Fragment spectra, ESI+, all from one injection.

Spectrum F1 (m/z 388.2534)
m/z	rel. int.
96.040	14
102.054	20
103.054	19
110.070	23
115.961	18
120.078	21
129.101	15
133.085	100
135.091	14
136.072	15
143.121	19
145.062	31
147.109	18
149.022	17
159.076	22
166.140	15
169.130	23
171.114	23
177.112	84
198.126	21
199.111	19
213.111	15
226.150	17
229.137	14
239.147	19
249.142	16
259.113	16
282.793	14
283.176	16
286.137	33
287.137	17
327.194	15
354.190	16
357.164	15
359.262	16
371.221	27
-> Tentative composition C16H38NO9+. tR 3.0 min.

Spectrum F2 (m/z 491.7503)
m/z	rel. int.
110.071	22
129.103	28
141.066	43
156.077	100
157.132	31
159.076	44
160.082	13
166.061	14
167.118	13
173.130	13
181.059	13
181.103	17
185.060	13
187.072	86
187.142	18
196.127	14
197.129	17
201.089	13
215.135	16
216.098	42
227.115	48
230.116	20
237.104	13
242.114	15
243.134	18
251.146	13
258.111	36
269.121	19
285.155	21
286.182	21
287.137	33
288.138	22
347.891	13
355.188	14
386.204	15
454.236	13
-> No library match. No confident formula. Fragments with one fitting formula: 159.076 C6H11N2O3+, 129.103 C6H13N2O+. tR 3.0 min.

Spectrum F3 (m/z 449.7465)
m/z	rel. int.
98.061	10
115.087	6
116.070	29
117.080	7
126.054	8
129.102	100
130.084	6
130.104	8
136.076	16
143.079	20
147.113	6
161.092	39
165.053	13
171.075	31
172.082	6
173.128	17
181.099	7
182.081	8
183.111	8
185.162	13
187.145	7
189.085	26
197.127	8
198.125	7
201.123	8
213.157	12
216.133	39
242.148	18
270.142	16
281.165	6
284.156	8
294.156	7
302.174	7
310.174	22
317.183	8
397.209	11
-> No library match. No confident formula. Fragments with one fitting formula: 136.076 C8H10NO+, 116.070 C5H10NO2+, 115.087 C5H11N2O+. Possible markers: 136.076 (tyrosine immonium). tR 3.1 min.

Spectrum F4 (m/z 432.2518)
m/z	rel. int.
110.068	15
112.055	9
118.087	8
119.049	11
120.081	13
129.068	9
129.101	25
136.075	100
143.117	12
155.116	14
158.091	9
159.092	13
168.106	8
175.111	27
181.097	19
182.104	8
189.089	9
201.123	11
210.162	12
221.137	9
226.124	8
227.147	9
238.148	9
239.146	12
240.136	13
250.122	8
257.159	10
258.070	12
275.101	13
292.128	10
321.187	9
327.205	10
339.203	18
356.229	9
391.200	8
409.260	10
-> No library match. No confident formula. Fragments with one fitting formula: 120.081 C8H10N+. tR 3.1 min.

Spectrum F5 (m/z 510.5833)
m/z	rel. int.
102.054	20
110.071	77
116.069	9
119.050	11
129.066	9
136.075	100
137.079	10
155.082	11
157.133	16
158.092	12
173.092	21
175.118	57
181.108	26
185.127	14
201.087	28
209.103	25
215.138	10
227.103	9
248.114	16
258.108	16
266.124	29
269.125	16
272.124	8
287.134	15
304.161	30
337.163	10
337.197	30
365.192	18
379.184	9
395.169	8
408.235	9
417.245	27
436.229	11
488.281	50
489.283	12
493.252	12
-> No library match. No confident formula. Fragments with one fitting formula: 116.069 C5H10NO2+, 102.054 C4H8NO2+. tR 3.1 min.

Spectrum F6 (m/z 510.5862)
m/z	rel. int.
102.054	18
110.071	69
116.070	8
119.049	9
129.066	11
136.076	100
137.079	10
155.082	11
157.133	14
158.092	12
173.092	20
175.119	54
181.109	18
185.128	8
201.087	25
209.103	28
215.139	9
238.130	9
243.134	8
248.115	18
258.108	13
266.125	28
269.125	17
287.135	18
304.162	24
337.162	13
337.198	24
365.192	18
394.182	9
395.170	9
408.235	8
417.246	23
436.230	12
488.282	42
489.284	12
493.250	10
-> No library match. No confident formula. Fragments with one fitting formula: 136.076 C8H10NO+, 116.070 C5H10NO2+, 102.054 C4H8NO2+. Possible markers: 136.076 (tyrosine immonium). tR 3.1 min.

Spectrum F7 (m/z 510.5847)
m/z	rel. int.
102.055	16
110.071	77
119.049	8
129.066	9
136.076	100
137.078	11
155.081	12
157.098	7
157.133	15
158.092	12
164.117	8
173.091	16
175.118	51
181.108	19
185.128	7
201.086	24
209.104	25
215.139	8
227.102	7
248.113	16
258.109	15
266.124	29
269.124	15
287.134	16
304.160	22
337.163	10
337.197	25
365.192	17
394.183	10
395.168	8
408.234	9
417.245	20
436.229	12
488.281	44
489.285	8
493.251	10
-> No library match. No confident formula. Fragments with one fitting formula: 164.117 C9H14N3+, 136.076 C8H10NO+, 102.055 C4H8NO2+. Possible markers: 136.076 (tyrosine immonium). tR 3.2 min.

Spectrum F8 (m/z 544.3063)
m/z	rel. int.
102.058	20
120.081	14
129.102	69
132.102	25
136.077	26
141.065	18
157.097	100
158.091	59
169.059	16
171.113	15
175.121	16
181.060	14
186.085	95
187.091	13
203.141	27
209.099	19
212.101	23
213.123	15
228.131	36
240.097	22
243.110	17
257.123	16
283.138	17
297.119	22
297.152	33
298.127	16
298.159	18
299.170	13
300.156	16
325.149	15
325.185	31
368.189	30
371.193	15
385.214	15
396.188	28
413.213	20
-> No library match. No confident formula. Fragments with one fitting formula: 141.065 C6H9N2O2+, 129.102 C6H13N2O+, 120.081 C8H10N+. tR 3.2 min.

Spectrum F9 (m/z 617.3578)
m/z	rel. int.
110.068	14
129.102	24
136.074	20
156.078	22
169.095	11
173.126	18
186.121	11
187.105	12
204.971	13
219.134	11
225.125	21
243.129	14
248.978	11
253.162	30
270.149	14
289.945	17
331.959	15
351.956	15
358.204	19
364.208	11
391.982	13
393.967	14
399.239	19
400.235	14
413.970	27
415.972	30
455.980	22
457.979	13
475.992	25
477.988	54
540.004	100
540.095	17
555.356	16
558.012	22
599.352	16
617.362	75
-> Tentative composition C26H49N8O9+. This scan alone may not settle the call. Much of the strong signal is not assigned to this ion. tR 3.2 min.

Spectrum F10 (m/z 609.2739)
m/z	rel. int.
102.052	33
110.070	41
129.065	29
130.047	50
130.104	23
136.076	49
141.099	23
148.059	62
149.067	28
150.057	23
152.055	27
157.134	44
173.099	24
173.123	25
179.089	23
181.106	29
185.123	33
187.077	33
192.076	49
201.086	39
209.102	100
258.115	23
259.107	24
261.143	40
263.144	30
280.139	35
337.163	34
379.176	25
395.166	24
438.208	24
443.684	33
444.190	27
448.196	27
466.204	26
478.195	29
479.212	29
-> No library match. No confident formula. Fragments with one fitting formula: 136.076 C8H10NO+, 129.065 C5H9N2O2+, 110.070 C5H8N3+. Possible markers: 136.076 (tyrosine immonium), 110.070 (histidine immonium). tR 3.2 min.

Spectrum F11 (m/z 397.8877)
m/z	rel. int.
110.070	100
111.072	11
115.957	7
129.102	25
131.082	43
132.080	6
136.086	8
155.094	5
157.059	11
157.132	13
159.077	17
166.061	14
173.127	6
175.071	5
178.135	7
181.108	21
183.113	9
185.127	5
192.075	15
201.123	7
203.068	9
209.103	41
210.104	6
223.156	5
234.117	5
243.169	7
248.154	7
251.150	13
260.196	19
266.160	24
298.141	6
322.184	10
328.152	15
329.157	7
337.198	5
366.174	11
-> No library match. No confident formula. Fragments with one fitting formula: 136.086 C7H10N3+, 132.080 C9H10N+, 129.102 C6H13N2O+, 110.070 C5H8N3+. Possible markers: 110.070 (histidine immonium). tR 3.3 min.

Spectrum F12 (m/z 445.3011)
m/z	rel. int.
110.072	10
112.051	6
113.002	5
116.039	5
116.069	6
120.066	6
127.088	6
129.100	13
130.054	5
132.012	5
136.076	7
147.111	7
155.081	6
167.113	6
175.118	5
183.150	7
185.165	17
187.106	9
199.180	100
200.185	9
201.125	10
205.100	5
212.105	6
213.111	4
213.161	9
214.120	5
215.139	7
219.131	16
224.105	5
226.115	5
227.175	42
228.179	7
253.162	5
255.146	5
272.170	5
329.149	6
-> Likely formula C21H40N4O6 ([M+H]+, ion C21H41N4O6+). This scan alone may not settle the call. Estimated probability 0.92. tR 3.4 min.
Fragment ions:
  227.175: C12H23N2O2+
  215.139: C10H19N2O3+
  213.111: C11H17O4+
  205.100: C16H13+
  199.180: C11H23N2O+
  187.106: C8H15N2O3+
  185.165: C10H21N2O+
  175.118: C6H15N4O2+
  167.113: C4H15N4O3+
  155.081: C7H11N2O2+
  147.111: C6H15N2O2+
  120.066: C4H10NO3+
  112.051: C4H6N3O+
  110.072: C5H8N3+

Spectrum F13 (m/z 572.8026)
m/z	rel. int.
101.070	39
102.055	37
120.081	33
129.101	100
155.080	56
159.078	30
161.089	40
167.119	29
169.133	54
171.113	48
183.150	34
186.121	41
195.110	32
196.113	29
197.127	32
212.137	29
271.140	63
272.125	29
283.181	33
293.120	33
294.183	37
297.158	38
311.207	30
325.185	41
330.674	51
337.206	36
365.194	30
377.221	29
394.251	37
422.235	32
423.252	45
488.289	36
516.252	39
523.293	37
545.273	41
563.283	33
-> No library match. No confident formula. Fragments with one fitting formula: 120.081 C8H10N+, 102.055 C4H8NO2+, 101.070 C4H9N2O+. Possible markers: 120.081 (phenylalanine immonium). tR 3.4 min.

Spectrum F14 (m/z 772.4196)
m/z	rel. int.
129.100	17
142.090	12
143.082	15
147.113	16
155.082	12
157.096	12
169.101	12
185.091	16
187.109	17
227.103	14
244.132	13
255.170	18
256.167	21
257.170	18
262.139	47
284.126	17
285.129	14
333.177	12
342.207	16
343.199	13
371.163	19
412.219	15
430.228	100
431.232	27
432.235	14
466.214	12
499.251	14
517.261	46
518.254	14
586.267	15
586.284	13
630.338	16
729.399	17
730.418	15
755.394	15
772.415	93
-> Tentative composition C33H58N9O12+. Estimated probability 0.54. tR 3.4 min.
Possible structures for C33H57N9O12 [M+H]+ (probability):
  CC(C)CC(NC(=O)C(NC(N)=O)C(C)C)C(=O)NC(CO)C(=O)N1CCCC1C(=O)NC(C)C(=O)NC(CC(=O)O)C(=O)NC(CCCCN)C(=O)O (0.15)
  none of these (0.85)
Fragment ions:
  772.415: C33H58N9O12+ precursor
  755.394: C33H55N8O12+
  730.418: C32H58N8O11+•
  630.338: C22H48N9O12+
  586.267: C25H40N5O11+
  257.170: C10H21N6O2+
  255.170: C13H23N2O3+
  244.132: C15H18NO2+
  187.109: C11H13N3+•
  185.091: C8H13N2O3+
  169.101: C13H13+
  157.096: C7H13N2O2+
  155.082: C7H11N2O2+
  147.113: C6H15N2O2+
  143.082: C6H11N2O2+

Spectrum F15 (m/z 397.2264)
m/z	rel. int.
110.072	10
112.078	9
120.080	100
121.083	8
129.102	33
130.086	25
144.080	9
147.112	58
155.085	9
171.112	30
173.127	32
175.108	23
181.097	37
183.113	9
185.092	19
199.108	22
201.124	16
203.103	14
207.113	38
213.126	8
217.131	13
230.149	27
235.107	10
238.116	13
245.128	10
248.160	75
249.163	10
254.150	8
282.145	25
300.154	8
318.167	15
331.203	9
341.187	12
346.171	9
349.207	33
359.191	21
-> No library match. No confident formula. Fragments with one fitting formula: 155.085 C12H11+, 147.112 C6H15N2O2+, 144.080 C10H10N+, 129.102 C6H13N2O+, 120.080 C8H10N+. Possible markers: 120.080 (phenylalanine immonium). tR 3.5 min.

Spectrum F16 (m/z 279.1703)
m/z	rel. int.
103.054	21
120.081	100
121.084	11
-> [M+H]+ of C15H22N2O3; a weak lead is 2-[[(2S)-2-amino-3-phenylpropanoyl]amino]hexanoic acid, CCCCC(NC(=O)C(N)Cc1ccccc1)C(=O)O or something close to it. Class: Carboxylic acids and derivatives. Estimated probability 0.52. tR 3.5 min.
Fragment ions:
  120.081: C8H10N+
  103.054: C8H7+

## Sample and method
Source: Homo sapiens
MS platform: maXis
Run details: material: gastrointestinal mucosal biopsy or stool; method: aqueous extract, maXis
Study: Human dataset
Keywords: Human, Gastrointestinal tract
Accession: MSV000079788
